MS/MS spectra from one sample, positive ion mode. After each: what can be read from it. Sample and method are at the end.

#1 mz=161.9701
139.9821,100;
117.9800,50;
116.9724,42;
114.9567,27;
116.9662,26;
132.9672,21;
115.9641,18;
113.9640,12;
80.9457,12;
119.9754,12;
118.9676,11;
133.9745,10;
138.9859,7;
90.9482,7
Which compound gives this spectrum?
Likely inorganic or metal-containing ion. It comes off at 0.7 min.

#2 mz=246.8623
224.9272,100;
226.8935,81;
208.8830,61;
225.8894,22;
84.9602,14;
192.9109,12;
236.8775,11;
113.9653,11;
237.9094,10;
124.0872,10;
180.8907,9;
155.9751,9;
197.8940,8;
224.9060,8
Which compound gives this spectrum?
Likely inorganic or metal-containing ion. It comes off at 0.7 min.

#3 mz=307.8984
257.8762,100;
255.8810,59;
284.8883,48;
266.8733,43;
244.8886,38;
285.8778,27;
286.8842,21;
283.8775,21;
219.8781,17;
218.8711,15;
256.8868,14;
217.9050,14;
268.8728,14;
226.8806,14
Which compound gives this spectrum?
Likely inorganic or metal-containing ion. It comes off at 0.7 min.

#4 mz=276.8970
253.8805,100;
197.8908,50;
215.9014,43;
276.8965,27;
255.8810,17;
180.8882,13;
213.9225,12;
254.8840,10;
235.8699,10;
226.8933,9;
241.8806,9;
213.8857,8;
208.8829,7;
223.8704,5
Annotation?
Likely inorganic or metal-containing ion. It comes off at 0.8 min.

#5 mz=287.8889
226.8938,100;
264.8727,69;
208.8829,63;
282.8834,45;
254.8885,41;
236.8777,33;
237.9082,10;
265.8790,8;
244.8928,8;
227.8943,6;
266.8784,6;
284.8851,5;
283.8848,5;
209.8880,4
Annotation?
Likely inorganic or metal-containing ion. It comes off at 0.8 min.

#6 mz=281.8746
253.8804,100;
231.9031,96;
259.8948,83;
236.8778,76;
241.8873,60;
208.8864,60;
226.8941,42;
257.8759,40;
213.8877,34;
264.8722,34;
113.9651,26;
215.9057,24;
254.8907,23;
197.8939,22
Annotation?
Likely inorganic or metal-containing ion. It comes off at 0.8 min.

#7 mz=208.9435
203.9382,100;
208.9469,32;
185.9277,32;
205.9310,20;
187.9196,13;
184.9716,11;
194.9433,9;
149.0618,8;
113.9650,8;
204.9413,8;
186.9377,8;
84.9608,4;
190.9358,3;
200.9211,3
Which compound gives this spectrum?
Likely inorganic or metal-containing ion. It comes off at 0.9 min.

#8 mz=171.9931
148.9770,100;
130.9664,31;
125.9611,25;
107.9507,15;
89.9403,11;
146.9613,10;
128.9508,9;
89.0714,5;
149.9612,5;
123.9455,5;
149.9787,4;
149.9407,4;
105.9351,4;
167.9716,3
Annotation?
Likely inorganic or metal-containing ion. It comes off at 0.9 min.

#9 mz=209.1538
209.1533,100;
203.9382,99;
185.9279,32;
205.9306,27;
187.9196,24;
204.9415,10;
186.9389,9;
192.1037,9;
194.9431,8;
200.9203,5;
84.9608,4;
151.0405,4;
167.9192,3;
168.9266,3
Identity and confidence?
Tentative composition C13H21O2+. The call may need more than this one scan. Much of the strong signal is not assigned to this ion. It comes off at 0.9 min.

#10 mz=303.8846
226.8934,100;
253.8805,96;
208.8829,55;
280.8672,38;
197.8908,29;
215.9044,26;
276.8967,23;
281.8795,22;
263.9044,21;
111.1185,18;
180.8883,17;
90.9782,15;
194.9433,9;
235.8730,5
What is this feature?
Likely inorganic or metal-containing ion. It comes off at 1.0 min.

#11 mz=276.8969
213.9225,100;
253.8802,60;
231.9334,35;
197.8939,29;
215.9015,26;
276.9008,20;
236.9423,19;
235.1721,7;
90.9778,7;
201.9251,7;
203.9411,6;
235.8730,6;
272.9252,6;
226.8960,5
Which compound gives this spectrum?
Likely inorganic or metal-containing ion. It comes off at 1.5 min.

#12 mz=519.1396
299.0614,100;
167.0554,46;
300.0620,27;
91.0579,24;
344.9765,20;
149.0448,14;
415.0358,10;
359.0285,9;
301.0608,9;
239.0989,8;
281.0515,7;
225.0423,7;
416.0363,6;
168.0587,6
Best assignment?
Likely siloxane background ion. It comes off at 1.6 min.

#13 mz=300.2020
89.0602,100 = C4H9O2+;
133.0876,65;
283.1747,56 = C12H27O7+ (loss of NH3);
177.1144,23;
237.9111,9;
224.9007,8;
284.1815,8;
134.0905,6;
263.9827,5;
189.0252,5;
239.1508,4;
253.8831,4;
210.9350,4
What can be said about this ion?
[M+NH4]+ of C12H26O7, probably Hexaethylene glycol, OCCOCCOCCOCCOCCOCCO. Likely class: Organooxygen compounds. A better scan would help confirm this. It comes off at 1.7 min.
Structure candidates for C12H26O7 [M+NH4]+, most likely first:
- Hexaethylene glycol, OCCOCCOCCOCCOCCOCCO, p=85%
- not listed, p=15%

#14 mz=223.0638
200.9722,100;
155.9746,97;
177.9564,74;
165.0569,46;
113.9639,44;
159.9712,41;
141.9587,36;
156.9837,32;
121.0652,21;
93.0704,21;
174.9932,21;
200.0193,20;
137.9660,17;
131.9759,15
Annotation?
Likely inorganic or metal-containing ion. It comes off at 1.7 min.

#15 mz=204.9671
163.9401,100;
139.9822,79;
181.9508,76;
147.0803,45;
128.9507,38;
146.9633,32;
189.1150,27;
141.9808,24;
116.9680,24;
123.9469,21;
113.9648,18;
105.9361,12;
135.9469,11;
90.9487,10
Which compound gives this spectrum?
Likely inorganic or metal-containing ion. It comes off at 1.9 min.

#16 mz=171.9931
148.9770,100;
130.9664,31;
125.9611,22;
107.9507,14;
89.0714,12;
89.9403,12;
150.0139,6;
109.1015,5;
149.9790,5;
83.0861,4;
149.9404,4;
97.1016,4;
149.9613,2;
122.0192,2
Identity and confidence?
Likely inorganic or metal-containing ion. It comes off at 2.1 min.

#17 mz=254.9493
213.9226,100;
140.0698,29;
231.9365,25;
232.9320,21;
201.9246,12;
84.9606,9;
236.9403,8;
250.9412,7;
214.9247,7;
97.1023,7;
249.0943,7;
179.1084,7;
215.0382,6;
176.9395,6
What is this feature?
Likely inorganic or metal-containing ion. It comes off at 2.2 min.

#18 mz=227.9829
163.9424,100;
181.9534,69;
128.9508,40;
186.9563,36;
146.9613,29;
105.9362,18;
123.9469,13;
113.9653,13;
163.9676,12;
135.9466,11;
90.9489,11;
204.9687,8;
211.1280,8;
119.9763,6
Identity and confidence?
Likely inorganic or metal-containing ion. It comes off at 2.3 min.

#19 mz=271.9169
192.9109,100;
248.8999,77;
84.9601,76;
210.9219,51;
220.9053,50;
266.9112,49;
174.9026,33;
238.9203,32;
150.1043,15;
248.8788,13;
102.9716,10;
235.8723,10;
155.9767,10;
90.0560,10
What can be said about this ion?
Likely inorganic or metal-containing ion. It comes off at 2.4 min.

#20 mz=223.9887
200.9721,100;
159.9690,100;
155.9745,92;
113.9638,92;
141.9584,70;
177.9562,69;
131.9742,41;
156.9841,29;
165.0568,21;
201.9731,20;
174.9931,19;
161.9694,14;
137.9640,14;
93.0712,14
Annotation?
Likely inorganic or metal-containing ion. It comes off at 2.5 min.

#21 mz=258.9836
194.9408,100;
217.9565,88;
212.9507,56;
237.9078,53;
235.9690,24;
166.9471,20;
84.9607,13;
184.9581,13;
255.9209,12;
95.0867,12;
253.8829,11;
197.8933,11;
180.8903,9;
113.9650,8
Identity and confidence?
Likely inorganic or metal-containing ion. It comes off at 2.6 min.

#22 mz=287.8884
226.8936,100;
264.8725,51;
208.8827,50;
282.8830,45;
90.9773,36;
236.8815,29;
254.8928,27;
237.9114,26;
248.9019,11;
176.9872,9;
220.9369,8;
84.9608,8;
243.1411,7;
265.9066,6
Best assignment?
Likely inorganic or metal-containing ion. It comes off at 2.7 min.

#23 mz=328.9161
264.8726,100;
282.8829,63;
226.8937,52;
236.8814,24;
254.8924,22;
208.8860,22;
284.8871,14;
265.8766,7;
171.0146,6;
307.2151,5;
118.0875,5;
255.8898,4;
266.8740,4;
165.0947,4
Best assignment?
Likely inorganic or metal-containing ion. It comes off at 2.7 min.

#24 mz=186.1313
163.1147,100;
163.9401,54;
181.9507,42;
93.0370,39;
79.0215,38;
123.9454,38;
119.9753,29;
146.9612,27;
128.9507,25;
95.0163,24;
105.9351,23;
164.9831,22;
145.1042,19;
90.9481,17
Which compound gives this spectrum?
Tentative composition C10H20NS+. Much of the strong signal is not assigned to this ion. It comes off at 2.7 min.

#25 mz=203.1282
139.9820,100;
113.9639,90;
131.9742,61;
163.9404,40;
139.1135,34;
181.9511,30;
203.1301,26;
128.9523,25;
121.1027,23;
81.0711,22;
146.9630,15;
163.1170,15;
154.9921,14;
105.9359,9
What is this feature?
The ion is C10H19O4+. Much of the strong signal is not assigned to this ion. It comes off at 2.9 min.

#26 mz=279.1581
149.0232,100 = C8H5O3+ (loss of C8H18O);
279.1613,97 = precursor;
194.9434,7;
261.1510,7;
84.9612,7;
221.1187,7 = C13H17O3+ (loss of C3H6O);
237.9131,7;
150.0286,6;
123.0814,6 = C8H11O+ (loss of C8H12O3);
235.1350,6;
257.0718,6;
113.9649,6;
214.9273,6;
150.8936,5
Annotation?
Ion C16H23O4+, likely [M+H]+ of C16H22O4; structure open. Likely class: Benzene and substituted derivatives. It comes off at 2.9 min.
Structure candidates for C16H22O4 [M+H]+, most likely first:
- Dibutyl phthalate, CCCCOC(=O)c1ccccc1C(=O)OCCCC, p=19%
- Diisobutyl phthalate, CC(C)COC(=O)c1ccccc1C(=O)OCC(C)C, p=4%
- Octyl hydrogen phthalate, CCCCCCCCOC(=O)c1ccccc1C(=O)O, p=3%
- not listed, p=74%

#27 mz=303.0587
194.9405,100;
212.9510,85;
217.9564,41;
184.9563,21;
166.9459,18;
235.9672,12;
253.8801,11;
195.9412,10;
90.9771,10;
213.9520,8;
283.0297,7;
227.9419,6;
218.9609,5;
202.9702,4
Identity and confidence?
Likely inorganic or metal-containing ion. It comes off at 3.0 min.

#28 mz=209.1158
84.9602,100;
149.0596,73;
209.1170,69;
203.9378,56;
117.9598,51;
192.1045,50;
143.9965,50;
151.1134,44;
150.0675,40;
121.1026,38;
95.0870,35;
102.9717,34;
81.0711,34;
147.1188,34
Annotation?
The ion is C12H17O3+. A better scan would help confirm this. It comes off at 3.0 min.

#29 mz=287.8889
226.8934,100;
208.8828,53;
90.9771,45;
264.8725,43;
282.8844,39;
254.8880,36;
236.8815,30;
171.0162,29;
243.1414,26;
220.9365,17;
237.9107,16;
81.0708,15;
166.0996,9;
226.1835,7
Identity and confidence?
Likely inorganic or metal-containing ion. It comes off at 3.1 min.

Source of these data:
Acquired on: Q Exactive
Run type: blank
Study: MS Human Habitat Group 4
MassIVE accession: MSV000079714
